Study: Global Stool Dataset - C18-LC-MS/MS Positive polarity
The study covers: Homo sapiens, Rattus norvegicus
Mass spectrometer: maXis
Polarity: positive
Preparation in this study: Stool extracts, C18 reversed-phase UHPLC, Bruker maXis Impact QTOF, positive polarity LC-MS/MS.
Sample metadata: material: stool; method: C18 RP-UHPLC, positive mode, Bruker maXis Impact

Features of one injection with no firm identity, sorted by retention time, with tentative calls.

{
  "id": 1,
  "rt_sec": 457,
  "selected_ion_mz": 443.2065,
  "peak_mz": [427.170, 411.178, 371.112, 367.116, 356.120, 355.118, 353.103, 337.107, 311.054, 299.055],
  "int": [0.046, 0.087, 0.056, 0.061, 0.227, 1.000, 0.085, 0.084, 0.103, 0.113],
  "annotation": ["C24H27O7+", "C24H27O6+", "C20H19O7+", "", "", "C20H19O6+", "", "", "", "C16H11O6+"]
}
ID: Best ion formula, uncertain: C25H31O7+. Likely class: Benzopyrans. (p = 0.58)

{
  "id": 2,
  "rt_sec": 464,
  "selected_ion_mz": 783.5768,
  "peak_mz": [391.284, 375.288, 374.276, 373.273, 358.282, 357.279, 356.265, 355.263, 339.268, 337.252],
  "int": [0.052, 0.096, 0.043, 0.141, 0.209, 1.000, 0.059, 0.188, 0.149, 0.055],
  "annotation": ["C24H39O4+", "C24H39O3+", "", "C24H37O3+", "", "C24H37O2+", "", "C24H35O2+", "C24H35O+", "C24H33O+"]
}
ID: Tentatively CC(CCC(=O)O)C1CCC2C3C(O)CC4CC(OC(=O)CCC(C)C5CCC6C7C(O)CC8CC(O)CCC8(C)C7CC(O)C56C)CCC4(C)C3CCC12C or a related isomer (C48H78O8, [M+H]+). (p = 0.52).
Ranked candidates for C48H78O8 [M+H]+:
  26% CC(CCC(=O)O)C1CCC2C3C(O)CC4CC(OC(=O)CCC(C)C5CCC6C7C(O)CC8CC(O)CCC8(C)C7CC(O)C56C)CCC4(C)C3CCC12C
  10% CC(CCC(=O)OC1CCC2(C)C(C1)CC(O)C1C2CC(O)C2(C)C(C(C)CCC(=O)O)CCC12)C1CCC2C3CCC4CC(O)CCC4(C)C3CC(O)C12C
  7% CC(CCC(=O)OC1CCC2(C)C(C1)CC(O)C1C2CC(O)C2(C)C(C(C)CCC(=O)O)CCC12)C1CCC2C3C(O)CC4CC(O)CCC4(C)C3CCC12C
  57% something else

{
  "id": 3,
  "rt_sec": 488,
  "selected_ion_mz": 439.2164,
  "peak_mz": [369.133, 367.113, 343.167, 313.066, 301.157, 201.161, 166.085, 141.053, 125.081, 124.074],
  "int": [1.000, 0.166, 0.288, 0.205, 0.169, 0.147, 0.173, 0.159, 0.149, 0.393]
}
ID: Unknown.

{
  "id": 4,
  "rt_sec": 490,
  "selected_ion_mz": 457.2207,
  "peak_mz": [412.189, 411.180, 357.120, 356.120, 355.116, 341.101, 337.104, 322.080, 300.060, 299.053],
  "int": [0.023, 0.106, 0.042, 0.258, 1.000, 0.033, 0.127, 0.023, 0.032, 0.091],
  "annotation": ["", "C24H27O6+", "", "", "C20H19O6+", "", "", "", "", "C16H11O6+"]
}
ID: Best ion formula, uncertain: C26H33O7+. Likely class: Benzopyrans. (p = 0.83)

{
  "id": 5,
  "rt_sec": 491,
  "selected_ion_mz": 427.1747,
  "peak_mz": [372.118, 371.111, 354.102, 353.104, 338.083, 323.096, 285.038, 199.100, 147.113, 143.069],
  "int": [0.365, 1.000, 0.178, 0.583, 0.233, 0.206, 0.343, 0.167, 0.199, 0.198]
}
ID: Composition C24H27O7+; not identified further. This ion alone may not settle the call. Some main peaks are unassigned, so the spectrum may be mixed.

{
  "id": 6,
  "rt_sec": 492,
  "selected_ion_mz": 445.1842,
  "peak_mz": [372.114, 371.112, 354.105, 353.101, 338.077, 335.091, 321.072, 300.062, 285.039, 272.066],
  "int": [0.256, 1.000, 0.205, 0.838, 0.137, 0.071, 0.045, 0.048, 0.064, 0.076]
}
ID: Likely formula C24H28O8 ([M+H]+, ion C24H29O8+). Some main peaks are unassigned, so the spectrum may be mixed.

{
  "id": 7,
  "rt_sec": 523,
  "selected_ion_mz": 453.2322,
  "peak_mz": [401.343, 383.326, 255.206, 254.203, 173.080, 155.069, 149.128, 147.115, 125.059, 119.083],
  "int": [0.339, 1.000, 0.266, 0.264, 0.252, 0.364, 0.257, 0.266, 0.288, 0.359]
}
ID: No annotation.

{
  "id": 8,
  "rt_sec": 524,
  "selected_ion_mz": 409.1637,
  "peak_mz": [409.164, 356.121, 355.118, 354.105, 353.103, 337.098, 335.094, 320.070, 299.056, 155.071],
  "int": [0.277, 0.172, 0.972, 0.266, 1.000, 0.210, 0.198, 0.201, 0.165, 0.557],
  "annotation": ["precursor", "", "C20H19O6+", "", "C20H17O6+", "", "", "", "C16H11O6+", "C8H11O3+"]
}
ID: Best ion formula, uncertain: C24H25O6+. Likely class: Benzopyrans. (p = 0.66).
Ranked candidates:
  25% 9-Hydroxycalabaxanthone, COc1c(O)cc2oc3cc4c(c(O)c3c(=O)c2c1CC=C(C)C)C=CC(C)(C)O4 as [M+H]+
  6% Nigrolineaxanthone V, COc1cc(O)c2c(=O)c3cc4c(c(O)c3oc2c1CC=C(C)C)OC(C)(C)C=C4 as [M+H]+
  5% COc1cc(O)c2c(=O)c3c4c(c(O)cc3oc2c1CC=C(C)C)OC(C)(C)C=C4 as [M+H]+
  5% Mangostenol, C=C(C)C(O)Cc1c(O)cc2oc3cc(O)c(OC)c(CC=C(C)C)c3c(=O)c2c1O as [M+H-H2O]+
  3% C=C(C)C1Cc2c(cc3oc4cc(O)c(OC)c(CC=C(C)C)c4c(=O)c3c2O)O1 as [M+H]+
  56% something else

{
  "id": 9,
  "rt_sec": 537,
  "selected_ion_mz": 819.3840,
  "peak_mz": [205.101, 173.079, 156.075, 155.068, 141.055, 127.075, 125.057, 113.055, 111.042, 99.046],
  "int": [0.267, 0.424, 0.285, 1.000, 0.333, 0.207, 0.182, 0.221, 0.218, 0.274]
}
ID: By mass alone: 127.075 C7H11O2+.

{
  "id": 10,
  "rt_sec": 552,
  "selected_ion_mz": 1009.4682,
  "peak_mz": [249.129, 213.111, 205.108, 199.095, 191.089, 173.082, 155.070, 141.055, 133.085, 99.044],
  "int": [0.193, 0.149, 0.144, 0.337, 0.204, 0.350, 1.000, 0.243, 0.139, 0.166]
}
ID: By mass alone: 155.070 C8H11O3+, 99.044 C5H7O2+.

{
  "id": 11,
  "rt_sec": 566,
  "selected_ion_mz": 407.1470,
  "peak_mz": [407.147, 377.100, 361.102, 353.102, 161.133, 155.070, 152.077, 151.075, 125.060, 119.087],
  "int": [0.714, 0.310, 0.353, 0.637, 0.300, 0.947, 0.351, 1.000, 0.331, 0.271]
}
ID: Mass differences fit C2H6O to 361.102. By mass alone: 125.060 C7H9O2+.

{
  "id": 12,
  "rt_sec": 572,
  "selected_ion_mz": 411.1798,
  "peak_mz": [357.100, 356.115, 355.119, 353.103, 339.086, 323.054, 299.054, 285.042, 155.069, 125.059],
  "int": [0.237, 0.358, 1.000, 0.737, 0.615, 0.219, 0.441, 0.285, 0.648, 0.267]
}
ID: Likely formula C24H26O6 ([M+H]+, ion C24H27O6+).

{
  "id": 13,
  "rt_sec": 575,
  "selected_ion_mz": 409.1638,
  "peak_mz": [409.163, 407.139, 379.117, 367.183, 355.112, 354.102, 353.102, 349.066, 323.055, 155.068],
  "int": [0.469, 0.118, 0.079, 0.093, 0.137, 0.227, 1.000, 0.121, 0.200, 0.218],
  "annotation": ["precursor", "", "C22H19O6+", "", "", "", "C20H17O6+", "", "C18H11O6+", ""]
}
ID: Likely formula C24H24O6 ([M+H]+, ion C24H25O6+). Likely class: Benzopyrans. (p = 0.73).
Ranked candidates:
  10% 9-Hydroxycalabaxanthone, COc1c(O)cc2oc3cc4c(c(O)c3c(=O)c2c1CC=C(C)C)C=CC(C)(C)O4 as [M+H]+
  3% COc1c(O)cc2oc3cc(O)c4c(c3c(=O)c2c1CC=C(C)C)OC(C)(C)C(O)C4 as [M+H-H2O]+
  87% something else

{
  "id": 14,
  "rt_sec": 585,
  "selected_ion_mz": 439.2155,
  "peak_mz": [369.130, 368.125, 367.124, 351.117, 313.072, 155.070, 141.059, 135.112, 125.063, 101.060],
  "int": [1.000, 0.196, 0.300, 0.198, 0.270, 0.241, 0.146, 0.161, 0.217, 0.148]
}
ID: By mass alone: 135.112 C5H15N2O2+, 101.060 C5H9O2+.

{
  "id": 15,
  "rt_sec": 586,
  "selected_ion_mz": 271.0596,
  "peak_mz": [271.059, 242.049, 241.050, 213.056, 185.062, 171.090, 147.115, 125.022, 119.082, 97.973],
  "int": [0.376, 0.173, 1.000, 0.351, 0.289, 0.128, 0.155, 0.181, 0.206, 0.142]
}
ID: Best ion formula, uncertain: C15H11O5+. Some main peaks are unassigned, so the spectrum may be mixed.

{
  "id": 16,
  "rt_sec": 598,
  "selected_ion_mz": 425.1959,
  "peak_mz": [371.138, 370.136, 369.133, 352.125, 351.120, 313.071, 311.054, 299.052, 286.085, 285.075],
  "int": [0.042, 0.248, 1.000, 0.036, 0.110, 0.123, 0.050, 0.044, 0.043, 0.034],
  "annotation": ["", "", "C21H21O6+", "", "C21H19O5+", "C17H13O6+", "C17H11O6+", "C16H11O6+", "", ""]
}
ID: Likely beta-Mangostin, COc1cc2oc3cc(O)c(OC)c(CC=C(C)C)c3c(=O)c2c(O)c1CC=C(C)C or a close isomer (C25H28O6, [M+H]+). Likely class: Benzopyrans. (p = 0.70).
Ranked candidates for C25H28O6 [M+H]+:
  19% beta-Mangostin, COc1cc2oc3cc(O)c(OC)c(CC=C(C)C)c3c(=O)c2c(O)c1CC=C(C)C
  5% Cowaxanthone B, COc1cc2oc3cc(O)c(CC=C(C)C)c(O)c3c(=O)c2c(CC=C(C)C)c1OC
  76% something else

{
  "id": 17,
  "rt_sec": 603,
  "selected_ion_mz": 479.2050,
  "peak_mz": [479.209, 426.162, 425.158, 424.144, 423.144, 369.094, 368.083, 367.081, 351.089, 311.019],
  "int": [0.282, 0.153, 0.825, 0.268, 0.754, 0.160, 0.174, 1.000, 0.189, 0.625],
  "annotation": ["precursor", "", "C24H25O7+", "", "C24H23O7+", "C20H17O7+", "", "C20H15O7+", "", ""]
}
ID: Best ion formula, uncertain: C28H31O7+. (p = 0.61)

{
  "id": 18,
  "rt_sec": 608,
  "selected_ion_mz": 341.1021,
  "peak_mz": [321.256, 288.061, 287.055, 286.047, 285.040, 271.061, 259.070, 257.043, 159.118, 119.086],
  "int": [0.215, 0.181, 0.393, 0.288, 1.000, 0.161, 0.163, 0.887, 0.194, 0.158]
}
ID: Best ion formula, uncertain: C19H17O6+.

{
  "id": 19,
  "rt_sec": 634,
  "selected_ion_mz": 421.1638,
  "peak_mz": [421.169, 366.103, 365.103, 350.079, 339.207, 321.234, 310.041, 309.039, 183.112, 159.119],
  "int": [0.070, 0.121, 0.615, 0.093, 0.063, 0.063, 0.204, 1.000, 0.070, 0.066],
  "annotation": ["", "", "C21H17O6+", "", "", "", "", "C17H9O6+", "", ""]
}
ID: Best ion formula, uncertain: C25H25O6+. (p = 0.55).
Ranked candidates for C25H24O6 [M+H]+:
  7% cyclomulberrin, CC(C)=CCc1c(O)cc(O)c2c(=O)c3c(oc12)-c1ccc(O)cc1OC3C=C(C)C
  6% Lupinalbin F, CC(C)=CCc1c(O)cc2oc3oc4c(CC=C(C)C)c(O)ccc4c3c(=O)c2c1O
  5% Isocyclomulberrin, CC(C)=CCc1c(O)cc2oc3c(c(=O)c2c1O)C(C=C(C)C)Oc1cc(O)ccc1-3
  82% something else

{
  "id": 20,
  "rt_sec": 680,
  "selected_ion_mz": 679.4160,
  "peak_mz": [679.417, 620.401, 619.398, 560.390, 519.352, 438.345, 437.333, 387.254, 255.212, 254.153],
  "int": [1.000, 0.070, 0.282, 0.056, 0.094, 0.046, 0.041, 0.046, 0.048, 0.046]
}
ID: Best ion formula, uncertain: C39H60NaO8+. A better scan would help confirm this.

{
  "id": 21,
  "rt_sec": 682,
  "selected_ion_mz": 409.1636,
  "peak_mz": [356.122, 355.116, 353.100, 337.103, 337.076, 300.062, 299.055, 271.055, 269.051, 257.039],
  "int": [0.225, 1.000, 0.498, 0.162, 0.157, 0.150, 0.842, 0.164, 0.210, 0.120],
  "annotation": ["", "C20H19O6+", "C20H17O6+", "C20H17O5+", "", "C16H12O6+•", "C16H11O6+", "", "", ""]
}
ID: Best ion formula, uncertain: C24H25O6+. Likely class: Benzopyrans. (p = 0.87).
Ranked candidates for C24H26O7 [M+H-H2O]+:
  30% Mangostenol, C=C(C)C(O)Cc1c(O)cc2oc3cc(O)c(OC)c(CC=C(C)C)c3c(=O)c2c1O
  14% COc1c(O)cc2oc3cc(O)c(CC=C(C)CO)c(O)c3c(=O)c2c1CC=C(C)C
  5% C=C(C)C(O)Cc1c(O)cc2oc3c(OC)c(O)c(CC=C(C)C)cc3c(=O)c2c1O
  3% COc1c(O)cc2c(=O)c3c(O)cc(O)c(CC=C(C)CO)c3oc2c1CC=C(C)C (in silico)
  48% something else

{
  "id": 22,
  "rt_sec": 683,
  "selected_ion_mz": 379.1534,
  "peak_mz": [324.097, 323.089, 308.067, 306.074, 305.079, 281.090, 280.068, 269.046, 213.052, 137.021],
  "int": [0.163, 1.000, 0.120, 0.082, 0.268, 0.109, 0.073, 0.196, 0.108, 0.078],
  "annotation": ["C19H16O5+•", "C19H15O5+", "C18H12O5+•", "", "C19H13O4+", "", "", "", "", ""]
}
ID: Likely formula C23H22O5 ([M+H]+, ion C23H23O5+). Likely class: Benzopyrans. (p = 0.89)

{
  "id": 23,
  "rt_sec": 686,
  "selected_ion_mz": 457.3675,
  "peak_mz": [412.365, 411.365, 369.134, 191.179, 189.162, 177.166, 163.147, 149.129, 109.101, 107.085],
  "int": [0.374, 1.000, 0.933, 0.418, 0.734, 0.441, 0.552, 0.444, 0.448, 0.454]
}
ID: Composition C30H49O3+; not identified further. Some main peaks are unassigned, so the spectrum may be mixed.

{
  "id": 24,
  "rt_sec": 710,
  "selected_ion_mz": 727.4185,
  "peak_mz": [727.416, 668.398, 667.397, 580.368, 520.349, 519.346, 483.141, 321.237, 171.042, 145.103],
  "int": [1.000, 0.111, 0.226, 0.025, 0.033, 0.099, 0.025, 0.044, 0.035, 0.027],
  "annotation": ["precursor", "", "", "", "", "", "", "C18H34NaO3+", "C9H8NaO2+", ""]
}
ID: Best ion formula, uncertain: C43H60NaO8+. (p = 0.55).
Ranked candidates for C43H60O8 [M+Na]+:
  7% CC(=O)OC1CC(C2CCC34CC23CCC2C3(C)CCC(OC(=O)C=Cc5ccccc5)C(C)(C)C3CC(OC(C)=O)C24C)COC1C(C)(C)O
  4% CC(=O)OC1CC2C(C)(C)C(OC(=O)C=Cc3ccccc3)CCC2(C)C2CCC34CC3(CCC4C3COC(C(C)(C)OC(C)=O)C(O)C3)C12C (in silico)
  89% something else

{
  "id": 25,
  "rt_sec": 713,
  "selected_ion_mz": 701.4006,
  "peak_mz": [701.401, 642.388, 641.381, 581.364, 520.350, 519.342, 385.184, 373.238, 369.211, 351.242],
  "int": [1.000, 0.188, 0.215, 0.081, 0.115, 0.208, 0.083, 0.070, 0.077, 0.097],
  "annotation": ["precursor", "", "", "C39H49O4+", "", "", "C19H29O8+", "", "", ""]
}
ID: Best ion formula, uncertain: C41H58NaO8+. (p = 0.77)

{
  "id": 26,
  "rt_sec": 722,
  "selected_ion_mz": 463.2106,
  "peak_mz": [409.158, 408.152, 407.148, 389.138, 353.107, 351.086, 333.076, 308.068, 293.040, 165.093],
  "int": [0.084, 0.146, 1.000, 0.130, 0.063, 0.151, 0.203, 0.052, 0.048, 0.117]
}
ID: Formula candidates: C28H31O6+ (68% of fragment height). Under C28H31O6+: peaks explained: 407.148 C24H23O6+, 389.138 C24H21O5+, 351.086 C20H15O6+, 333.076 C20H13O5+. Mass differences fit C4H8 to 407.148.

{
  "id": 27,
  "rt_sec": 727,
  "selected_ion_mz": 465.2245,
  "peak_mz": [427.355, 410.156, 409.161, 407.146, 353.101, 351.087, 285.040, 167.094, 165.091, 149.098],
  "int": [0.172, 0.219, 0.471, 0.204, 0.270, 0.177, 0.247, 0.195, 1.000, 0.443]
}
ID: Mass differences fit C4H8 to 409.161.

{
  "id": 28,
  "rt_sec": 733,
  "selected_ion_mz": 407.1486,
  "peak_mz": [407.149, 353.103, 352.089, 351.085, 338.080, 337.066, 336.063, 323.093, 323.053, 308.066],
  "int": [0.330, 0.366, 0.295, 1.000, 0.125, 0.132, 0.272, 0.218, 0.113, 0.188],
  "annotation": ["precursor", "C20H17O6+", "", "C20H15O6+", "", "", "C19H12O6+•", "", "C18H11O6+", "C18H12O5+•"]
}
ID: Likely formula C24H22O6 ([M+H]+, ion C24H23O6+). (p = 0.71).
Ranked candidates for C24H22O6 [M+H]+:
  36% C=C(C)C=Cc1c(OC)c(O)cc2oc3cc4c(c(O)c3c(=O)c12)C=CC(C)(C)O4
  19% C=C(C)C=Cc1c(O)cc2oc3cc(O)c(OC)c(C=CC(=C)C)c3c(=O)c2c1O
  11% C=C(C)c1cc2c(O)c3c(=O)c4c(CC=C(C)C)c(OC)c(O)cc4oc3cc2o1
  9% C=C(C)C=Cc1c(O)cc2oc3c(C=CC(=C)C)c(O)c(OC)cc3c(=O)c2c1O
  5% CC(C)=COc1c(-c2ccc(O)cc2)oc2cc3c(c(O)c2c1=O)C=CC(C)(C)O3
  20% something else

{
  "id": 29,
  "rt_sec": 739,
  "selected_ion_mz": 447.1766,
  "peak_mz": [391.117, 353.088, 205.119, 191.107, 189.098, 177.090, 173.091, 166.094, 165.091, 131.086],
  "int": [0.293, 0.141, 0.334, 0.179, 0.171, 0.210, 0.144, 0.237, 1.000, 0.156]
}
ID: By mass alone: 165.091 C10H13O2+, 131.086 C10H11+.

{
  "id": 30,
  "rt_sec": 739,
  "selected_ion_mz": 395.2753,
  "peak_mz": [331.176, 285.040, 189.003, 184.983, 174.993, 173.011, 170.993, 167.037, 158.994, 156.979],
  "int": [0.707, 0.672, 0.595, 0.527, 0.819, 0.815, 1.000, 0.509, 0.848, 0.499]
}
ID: No confident match or formula.
